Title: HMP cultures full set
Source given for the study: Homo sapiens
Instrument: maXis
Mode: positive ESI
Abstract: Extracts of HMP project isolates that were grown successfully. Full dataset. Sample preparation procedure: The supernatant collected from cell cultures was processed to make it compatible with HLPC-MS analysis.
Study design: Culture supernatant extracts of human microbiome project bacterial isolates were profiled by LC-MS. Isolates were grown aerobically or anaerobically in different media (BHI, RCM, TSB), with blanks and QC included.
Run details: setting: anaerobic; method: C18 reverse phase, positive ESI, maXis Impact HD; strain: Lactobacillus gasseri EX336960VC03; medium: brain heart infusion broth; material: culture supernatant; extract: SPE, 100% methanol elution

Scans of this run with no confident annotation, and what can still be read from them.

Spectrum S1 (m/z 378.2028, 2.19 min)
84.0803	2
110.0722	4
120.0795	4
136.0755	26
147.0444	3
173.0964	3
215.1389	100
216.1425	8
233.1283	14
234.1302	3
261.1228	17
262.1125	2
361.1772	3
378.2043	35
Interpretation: Likely Tyr-Pro-Val, CC(C)C(NC(=O)C1CCCN1C(=O)C(N)Cc1ccc(O)cc1)C(=O)O or a close isomer (C19H27N3O5, [M+H]+). (p = 0.72).
Assigned peaks: 378.2043 C19H28N3O5+ precursor; 261.1228 C14H17N2O3+; 233.1283 C13H17N2O2+; 215.1389 C10H19N2O3+; 136.0755 C8H10NO+
Candidates for C19H27N3O5 [M+H]+, with the chance of each: Tyr-Pro-Val, CC(C)C(NC(=O)C1CCCN1C(=O)C(N)Cc1ccc(O)cc1)C(=O)O: 0.72; something else: 0.28

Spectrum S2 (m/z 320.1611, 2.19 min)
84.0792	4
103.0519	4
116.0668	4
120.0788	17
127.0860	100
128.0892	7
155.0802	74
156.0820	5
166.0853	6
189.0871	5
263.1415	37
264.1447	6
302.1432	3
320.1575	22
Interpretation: Likely formula C16H21N3O4 ([M+H]+, ion C16H22N3O4+). This scan alone may not settle the call. (p = 0.71).
Assigned peaks: 320.1575 C16H22N3O4+ precursor; 189.0871 C7H13N2O4+; 166.0853 C9H12NO2+; 155.0802 C7H11N2O2+; 127.0860 C6H11N2O+
Candidates for C16H21N3O4 [M+H]+, with the chance of each: Gly-Pro-Phe, NCC(=O)N1CCCC1C(=O)NC(Cc1ccccc1)C(=O)O: 0.09; NC(=O)C1CCN(C(=O)NC(Cc2ccccc2)C(=O)O)CC1: 0.03; something else: 0.88

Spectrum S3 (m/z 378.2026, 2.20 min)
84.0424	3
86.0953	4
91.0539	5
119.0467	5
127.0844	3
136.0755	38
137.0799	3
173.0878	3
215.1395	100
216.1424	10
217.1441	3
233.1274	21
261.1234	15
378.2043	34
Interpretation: Likely Tyr-Pro-Val, CC(C)C(NC(=O)C1CCCN1C(=O)C(N)Cc1ccc(O)cc1)C(=O)O or a close isomer (C19H27N3O5, [M+H]+). (p = 0.72).
Assigned peaks: 378.2043 C19H28N3O5+ precursor; 261.1234 C14H17N2O3+; 233.1274 C13H17N2O2+; 215.1395 C13H17N3+•; 136.0755 C8H10NO+; 91.0539 C7H7+
Candidates for C19H27N3O5 [M+H]+, with the chance of each: Tyr-Pro-Val, CC(C)C(NC(=O)C1CCCN1C(=O)C(N)Cc1ccc(O)cc1)C(=O)O: 0.72; something else: 0.28

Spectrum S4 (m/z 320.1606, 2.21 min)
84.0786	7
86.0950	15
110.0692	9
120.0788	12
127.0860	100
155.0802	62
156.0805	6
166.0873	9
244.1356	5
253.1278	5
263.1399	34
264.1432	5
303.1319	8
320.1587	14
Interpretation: Likely Gly-Pro-Phe, NCC(=O)N1CCCC1C(=O)NC(Cc1ccccc1)C(=O)O or a close isomer (C16H21N3O4, [M+H]+). Likely class: Polypeptides. (p = 0.71).
Assigned peaks: 320.1587 C16H22N3O4+ precursor; 303.1319 C16H19N2O4+ loss of NH3; 156.0805 C11H10N+; 155.0802 C7H11N2O2+; 127.0860 C6H11N2O+; 86.0950 C5H12N+
Candidates for C16H21N3O4 [M+H]+, with the chance of each: Gly-Pro-Phe, NCC(=O)N1CCCC1C(=O)NC(Cc1ccccc1)C(=O)O: 0.71; something else: 0.29

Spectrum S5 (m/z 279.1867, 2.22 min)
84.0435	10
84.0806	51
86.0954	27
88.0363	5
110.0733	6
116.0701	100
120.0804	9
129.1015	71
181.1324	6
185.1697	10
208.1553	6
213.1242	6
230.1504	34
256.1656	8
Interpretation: Ion formula probably C19H23N2+. This scan alone may not settle the call. Some main peaks are unassigned, so the spectrum may be mixed.

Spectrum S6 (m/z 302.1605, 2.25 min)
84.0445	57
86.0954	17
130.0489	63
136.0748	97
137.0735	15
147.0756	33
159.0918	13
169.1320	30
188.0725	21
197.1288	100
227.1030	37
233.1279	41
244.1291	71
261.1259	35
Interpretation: Fragments with one fitting formula: 130.0489 C5H8NO3+, 86.0954 C5H12N+, 84.0445 C4H6NO+. Commonly read as 86.0954 (leucine or isoleucine immonium), 84.0445 (glutamate or glutamine fragment), though other structures fit.

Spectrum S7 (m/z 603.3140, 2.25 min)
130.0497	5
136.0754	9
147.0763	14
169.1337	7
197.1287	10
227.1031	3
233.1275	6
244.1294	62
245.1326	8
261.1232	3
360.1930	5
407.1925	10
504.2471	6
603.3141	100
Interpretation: Likely CC(C)C(N)C(=O)N1CCCC1C(=O)NC(Cc1ccc(O)cc1)C(=O)N1CCCC1C(=O)NC(CCC(N)=O)C(=O)O or a close isomer (C29H42N6O8, [M+H]+). Likely class: Polypeptides. (p = 0.77).
Assigned peaks: 603.3141 C29H43N6O8+ precursor; 360.1930 C24H26NO2+; 261.1232 C14H17N2O3+; 233.1275 C13H17N2O2+; 227.1031 C11H11N6+; 197.1287 C10H17N2O2+; 169.1337 C9H17N2O+; 147.0763 C5H11N2O3+; 136.0754 C8H10NO+; 130.0497 C5H8NO3+
Candidates for C29H42N6O8 [M+H]+, with the chance of each: CC(C)C(N)C(=O)N1CCCC1C(=O)NC(Cc1ccc(O)cc1)C(=O)N1CCCC1C(=O)NC(CCC(N)=O)C(=O)O: 0.77; something else: 0.23

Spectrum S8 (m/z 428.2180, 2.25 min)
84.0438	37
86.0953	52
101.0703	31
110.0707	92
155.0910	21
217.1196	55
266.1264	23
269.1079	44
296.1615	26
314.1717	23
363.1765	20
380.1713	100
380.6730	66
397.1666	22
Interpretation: Fragments with one fitting formula: 101.0703 C4H9N2O+, 86.0953 C5H12N+, 84.0438 C4H6NO+. Commonly read as 86.0953 (leucine or isoleucine immonium), 84.0438 (glutamate or glutamine fragment), though other structures fit.

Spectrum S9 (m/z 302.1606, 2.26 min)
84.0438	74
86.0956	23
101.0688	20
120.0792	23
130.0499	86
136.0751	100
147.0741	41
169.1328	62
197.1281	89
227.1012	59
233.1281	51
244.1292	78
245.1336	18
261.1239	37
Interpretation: Fragments with one fitting formula: 130.0499 C5H8NO3+, 86.0956 C5H12N+, 84.0438 C4H6NO+. Commonly read as 86.0956 (leucine or isoleucine immonium), 84.0438 (glutamate or glutamine fragment), though other structures fit.

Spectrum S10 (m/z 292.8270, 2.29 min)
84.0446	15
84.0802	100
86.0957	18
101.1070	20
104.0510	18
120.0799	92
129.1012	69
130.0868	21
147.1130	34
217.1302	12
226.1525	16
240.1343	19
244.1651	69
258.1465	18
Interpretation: Fragments with one fitting formula: 86.0957 C5H12N+, 84.0802 C5H10N+, 84.0446 C4H6NO+. Commonly read as 86.0957 (leucine or isoleucine immonium), 84.0802 (lysine or pipecolate immonium), though other structures fit.

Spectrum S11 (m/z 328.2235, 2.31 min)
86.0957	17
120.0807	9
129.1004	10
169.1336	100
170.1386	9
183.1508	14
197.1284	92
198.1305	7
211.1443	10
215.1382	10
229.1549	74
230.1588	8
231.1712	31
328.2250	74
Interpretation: Formula candidates: C16H30N3O4+ 0.14. Fragments with one fitting formula: 169.1336 C9H17N2O+, 86.0957 C5H12N+. Commonly read as 86.0957 (leucine or isoleucine immonium), though other structures fit.

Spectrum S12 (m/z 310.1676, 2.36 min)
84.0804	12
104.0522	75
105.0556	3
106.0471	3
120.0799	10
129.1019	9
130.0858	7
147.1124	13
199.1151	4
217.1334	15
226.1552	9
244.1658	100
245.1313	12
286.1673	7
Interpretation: Formula candidates: C13H28NO5S+ 0.15. Fragments with one fitting formula: 129.1019 C6H13N2O+, 84.0804 C5H10N+.

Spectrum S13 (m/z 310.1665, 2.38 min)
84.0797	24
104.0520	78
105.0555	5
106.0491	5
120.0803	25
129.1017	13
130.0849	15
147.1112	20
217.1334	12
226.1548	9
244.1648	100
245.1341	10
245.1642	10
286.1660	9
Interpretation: Fragments with one fitting formula: 106.0491 C3H8NO3+, 84.0797 C5H10N+. Commonly read as 84.0797 (lysine or pipecolate immonium), though other structures fit.

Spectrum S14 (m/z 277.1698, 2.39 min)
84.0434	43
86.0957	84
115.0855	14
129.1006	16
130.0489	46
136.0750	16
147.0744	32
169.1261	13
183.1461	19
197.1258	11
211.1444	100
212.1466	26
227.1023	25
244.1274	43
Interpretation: Fragments with one fitting formula: 115.0855 C5H11N2O+, 86.0957 C5H12N+, 84.0434 C4H6NO+. Commonly read as 86.0957 (leucine or isoleucine immonium), 84.0434 (glutamate or glutamine fragment), though other structures fit.

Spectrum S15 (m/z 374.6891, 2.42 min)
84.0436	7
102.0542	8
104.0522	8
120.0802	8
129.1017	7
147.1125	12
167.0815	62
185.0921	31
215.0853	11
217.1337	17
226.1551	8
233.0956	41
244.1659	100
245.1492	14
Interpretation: Fragments with one fitting formula: 102.0542 C4H8NO2+, 84.0436 C4H6NO+.

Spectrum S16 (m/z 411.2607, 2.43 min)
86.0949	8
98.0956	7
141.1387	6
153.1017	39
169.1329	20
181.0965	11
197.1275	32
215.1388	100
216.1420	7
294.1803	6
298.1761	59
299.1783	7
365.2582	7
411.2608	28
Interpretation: Likely formula C20H34N4O5 ([M+H]+, ion C20H35N4O5+). (p = 0.85).
Assigned peaks: 411.2608 C20H35N4O5+ precursor; 294.1803 C15H24N3O3+; 215.1388 C10H19N2O3+; 197.1275 C10H17N2O2+; 181.0965 C9H13N2O2+; 169.1329 C9H17N2O+; 153.1017 C8H13N2O+; 141.1387 C8H17N2+; 98.0956 C6H12N+

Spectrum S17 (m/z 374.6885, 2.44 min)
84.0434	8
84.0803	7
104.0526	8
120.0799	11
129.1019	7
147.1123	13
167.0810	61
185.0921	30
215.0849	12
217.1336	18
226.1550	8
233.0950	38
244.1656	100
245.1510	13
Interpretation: Fragments with one fitting formula: 129.1019 C6H13N2O+, 84.0803 C5H10N+, 84.0434 C4H6NO+.

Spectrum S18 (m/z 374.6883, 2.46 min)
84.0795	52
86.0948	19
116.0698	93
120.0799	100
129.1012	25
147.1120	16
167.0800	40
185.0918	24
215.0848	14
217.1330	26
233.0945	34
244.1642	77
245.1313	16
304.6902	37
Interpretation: Fragments with one fitting formula: 147.1120 C6H15N2O2+, 116.0698 C5H10NO2+, 84.0795 C5H10N+. Commonly read as 84.0795 (lysine or pipecolate immonium), though other structures fit.

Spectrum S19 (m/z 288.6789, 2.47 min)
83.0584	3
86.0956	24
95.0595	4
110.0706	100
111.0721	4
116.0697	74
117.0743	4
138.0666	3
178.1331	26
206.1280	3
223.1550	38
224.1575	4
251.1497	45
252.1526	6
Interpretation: Fragments with one fitting formula: 86.0956 C5H12N+. Commonly read as 86.0956 (leucine or isoleucine immonium), though other structures fit.

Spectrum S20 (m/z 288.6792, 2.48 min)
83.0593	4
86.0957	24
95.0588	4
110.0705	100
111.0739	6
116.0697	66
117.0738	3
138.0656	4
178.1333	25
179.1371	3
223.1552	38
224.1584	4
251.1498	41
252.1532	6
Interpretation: Fragments with one fitting formula: 86.0957 C5H12N+. Commonly read as 86.0957 (leucine or isoleucine immonium), though other structures fit.

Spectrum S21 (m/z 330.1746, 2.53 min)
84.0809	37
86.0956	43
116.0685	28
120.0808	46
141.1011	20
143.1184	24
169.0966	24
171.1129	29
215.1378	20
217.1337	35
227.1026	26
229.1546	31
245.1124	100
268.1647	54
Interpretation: Fragments with one fitting formula: 86.0956 C5H12N+, 84.0809 C5H10N+. Commonly read as 86.0956 (leucine or isoleucine immonium), 84.0809 (lysine or pipecolate immonium), though other structures fit.

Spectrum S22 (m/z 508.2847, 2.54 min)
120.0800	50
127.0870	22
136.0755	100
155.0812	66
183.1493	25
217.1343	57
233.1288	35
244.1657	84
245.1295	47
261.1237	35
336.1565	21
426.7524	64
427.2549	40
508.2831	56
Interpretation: Fragments with one fitting formula: 136.0755 C8H10NO+, 127.0870 C6H11N2O+. Commonly read as 136.0755 (tyrosine immonium), though other structures fit.

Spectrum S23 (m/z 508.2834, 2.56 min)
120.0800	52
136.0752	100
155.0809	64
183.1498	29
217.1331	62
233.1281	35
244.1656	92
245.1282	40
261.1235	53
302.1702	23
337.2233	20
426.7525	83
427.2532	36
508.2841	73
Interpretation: Not annotated.

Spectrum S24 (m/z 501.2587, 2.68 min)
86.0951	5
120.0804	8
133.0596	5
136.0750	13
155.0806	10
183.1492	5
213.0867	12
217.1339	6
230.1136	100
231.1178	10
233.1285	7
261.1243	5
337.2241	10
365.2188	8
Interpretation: Fragments with one fitting formula: 86.0951 C5H12N+.

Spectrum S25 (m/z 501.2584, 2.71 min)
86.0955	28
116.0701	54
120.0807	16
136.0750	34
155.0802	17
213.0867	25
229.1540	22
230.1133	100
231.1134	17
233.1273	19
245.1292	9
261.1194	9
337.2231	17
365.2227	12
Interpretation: Fragments with one fitting formula: 116.0701 C5H10NO2+, 86.0955 C5H12N+.

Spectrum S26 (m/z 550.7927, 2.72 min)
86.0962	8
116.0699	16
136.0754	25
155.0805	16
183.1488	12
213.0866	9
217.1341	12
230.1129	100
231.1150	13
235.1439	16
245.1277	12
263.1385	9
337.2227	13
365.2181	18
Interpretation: Fragments with one fitting formula: 136.0754 C8H10NO+, 116.0699 C5H10NO2+, 86.0962 C5H12N+. Commonly read as 136.0754 (tyrosine immonium), though other structures fit.

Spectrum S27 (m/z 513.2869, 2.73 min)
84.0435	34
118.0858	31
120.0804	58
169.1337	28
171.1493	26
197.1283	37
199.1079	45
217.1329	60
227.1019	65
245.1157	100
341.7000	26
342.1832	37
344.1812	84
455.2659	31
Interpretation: Fragments with one fitting formula: 171.1493 C9H19N2O+, 169.1337 C9H17N2O+, 118.0858 C5H12NO2+, 84.0435 C4H6NO+. Commonly read as 84.0435 (glutamate or glutamine fragment), though other structures fit.

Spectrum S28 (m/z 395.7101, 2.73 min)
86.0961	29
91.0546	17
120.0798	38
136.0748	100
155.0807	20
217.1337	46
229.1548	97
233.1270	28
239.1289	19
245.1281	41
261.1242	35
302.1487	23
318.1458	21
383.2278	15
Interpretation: Fragments with one fitting formula: 91.0546 C7H7+, 86.0961 C5H12N+. Commonly read as 91.0546 (benzyl or tropylium), 86.0961 (leucine or isoleucine immonium), though other structures fit.

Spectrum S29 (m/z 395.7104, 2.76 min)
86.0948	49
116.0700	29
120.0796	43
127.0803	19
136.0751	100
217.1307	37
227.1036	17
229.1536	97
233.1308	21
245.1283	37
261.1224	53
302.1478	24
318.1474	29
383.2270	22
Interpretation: Fragments with one fitting formula: 116.0700 C5H10NO2+.
